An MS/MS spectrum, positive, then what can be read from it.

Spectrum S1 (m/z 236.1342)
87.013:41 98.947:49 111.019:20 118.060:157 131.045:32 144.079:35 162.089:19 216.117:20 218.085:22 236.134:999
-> Unassigned. It comes off at 0.3 min.

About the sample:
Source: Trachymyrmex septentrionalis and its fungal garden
Mass spectrometer: impact HD
Run details: extract: dichloromethane:methanol 2:1; latitude and longitude as deposited: 39.71 N, 74.66 W; chamber: bottom; material: fungus garden
Data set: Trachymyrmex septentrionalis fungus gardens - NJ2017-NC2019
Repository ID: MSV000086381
